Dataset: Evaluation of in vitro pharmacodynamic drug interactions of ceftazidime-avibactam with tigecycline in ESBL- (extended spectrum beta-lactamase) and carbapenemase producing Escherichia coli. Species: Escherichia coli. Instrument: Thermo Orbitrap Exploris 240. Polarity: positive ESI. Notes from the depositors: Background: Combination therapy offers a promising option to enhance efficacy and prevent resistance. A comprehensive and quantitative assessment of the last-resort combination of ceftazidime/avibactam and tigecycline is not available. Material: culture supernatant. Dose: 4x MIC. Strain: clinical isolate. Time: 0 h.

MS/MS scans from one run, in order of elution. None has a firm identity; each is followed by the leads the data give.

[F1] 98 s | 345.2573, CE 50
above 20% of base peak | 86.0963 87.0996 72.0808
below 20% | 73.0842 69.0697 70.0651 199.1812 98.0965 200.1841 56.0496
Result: Tentatively Leu-Ile-Val, CCC(C)C(NC(=O)C(N)CC(C)C)C(=O)NC(C(=O)O)C(C)C or a related isomer (C17H33N3O4, [M+H]+). What was isolated is the M+1 isotope of that ion.

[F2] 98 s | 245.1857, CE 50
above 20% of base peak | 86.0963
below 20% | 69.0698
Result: Tentatively H-Leu-Ile-OH, CCC(C)C(NC(=O)C(N)CC(C)C)C(=O)O or a related isomer (C12H24N2O3, [M+H]+). Likely class: Carboxylic acids and derivatives.
Assigned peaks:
- m/z 86.0963 C5H12N+
- m/z 69.0698 C5H9+
Structure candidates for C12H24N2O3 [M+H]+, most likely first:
- Isoleucylisoleucine, CCC(C)C(N)C(=O)NC(C(=O)O)C(C)CC 0.06
- Leucylleucine, CC(C)CC(N)C(=O)NC(CC(C)C)C(=O)O 0.05
- H-Leu-Ile-OH, CCC(C)C(NC(=O)C(N)CC(C)C)C(=O)O 0.05
- H-Ile-Leu-OH, CCC(C)C(N)C(=O)NC(CC(C)C)C(=O)O 0.04
- not listed 0.80

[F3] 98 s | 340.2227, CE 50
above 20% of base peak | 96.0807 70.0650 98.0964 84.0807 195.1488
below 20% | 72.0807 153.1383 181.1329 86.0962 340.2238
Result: C17H30N3O4+; most likely C17H29N3O4 as [M+H]+. No structure assigned.
Assigned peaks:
- m/z 340.2238 C17H30N3O4+ precursor
- m/z 195.1488 C11H19N2O+
- m/z 181.1329 C10H17N2O+
- m/z 153.1383 C9H17N2+
- m/z 98.0964 C6H12N+
- m/z 96.0807 C6H10N+
- m/z 86.0962 C5H12N+
- m/z 84.0807 C5H10N+
- m/z 72.0807 C4H10N+
- m/z 70.0650 C4H8N+

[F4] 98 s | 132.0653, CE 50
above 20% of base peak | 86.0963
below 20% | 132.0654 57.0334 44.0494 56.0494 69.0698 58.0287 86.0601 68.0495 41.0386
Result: The ion is C5H10NO3+. Some main peaks are unassigned, so the spectrum may be mixed. The spectrum may be mixed.

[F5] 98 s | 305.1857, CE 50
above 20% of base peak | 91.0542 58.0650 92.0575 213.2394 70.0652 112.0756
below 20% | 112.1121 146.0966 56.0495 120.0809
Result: Best ion formula, uncertain: C17H25N2O3+. This scan alone may not settle the call. The spectrum may be mixed.
Assigned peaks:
- m/z 146.0966 C10H12N+
- m/z 120.0809 C8H10N+
- m/z 112.1121 C7H14N+
- m/z 112.0756 C6H10NO+
- m/z 91.0542 C7H7+
- m/z 70.0652 C4H8N+
- m/z 58.0650 C3H8N+
- m/z 56.0495 C3H6N+
Structure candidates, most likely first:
- Ethylaminobenzylmethylcarbonyl group, CCCCC(C(=O)O)N1CCNC(Cc2ccccc2)C1=O as [M+H]+ 0.16
- CC(C)CC(NCCNC(Cc1ccccc1)C(=O)O)C(=O)O as [M+H-H2O]+ (in silico) 0.03
- not listed 0.81

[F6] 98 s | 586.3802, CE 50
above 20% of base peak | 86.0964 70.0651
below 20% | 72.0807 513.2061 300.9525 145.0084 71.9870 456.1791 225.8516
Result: Best ion formula, uncertain: C28H52N5O8+. The call may need more than this one scan.
Assigned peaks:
- m/z 86.0964 C5H12N+
- m/z 72.0807 C4H10N+
- m/z 70.0651 C4H8N+

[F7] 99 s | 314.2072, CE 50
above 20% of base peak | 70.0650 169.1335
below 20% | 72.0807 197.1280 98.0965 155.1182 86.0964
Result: Tentatively Pro-Val-Val, CC(C)C(NC(=O)C(NC(=O)C1CCCN1)C(C)C)C(=O)O or a related isomer (C15H27N3O4, [M+H]+).
Assigned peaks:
- m/z 197.1280 C10H17N2O2+
- m/z 169.1335 C9H17N2O+
- m/z 72.0807 C4H10N+
- m/z 70.0650 C4H8N+
Structure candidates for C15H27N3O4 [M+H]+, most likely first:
- Pro-Val-Val, CC(C)C(NC(=O)C(NC(=O)C1CCCN1)C(C)C)C(=O)O 0.66
- not listed 0.34

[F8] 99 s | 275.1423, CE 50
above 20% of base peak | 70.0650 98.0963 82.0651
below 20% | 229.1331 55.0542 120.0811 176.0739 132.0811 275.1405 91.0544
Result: C12H23N2O3S+; most likely C12H22N2O3S as [M+H]+. No structure assigned. This scan alone may not settle the call. The spectrum may be mixed.
Assigned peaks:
- m/z 275.1405 C12H23N2O3S+ precursor
- m/z 176.0739 C7H14NO2S+ (loss of C5H9NO)
- m/z 132.0811 C9H10N+
- m/z 120.0811 C8H10N+
- m/z 98.0963 C6H12N+
- m/z 91.0544 C7H7+
- m/z 82.0651 C5H8N+
- m/z 70.0650 C4H8N+
- m/z 55.0542 C4H7+
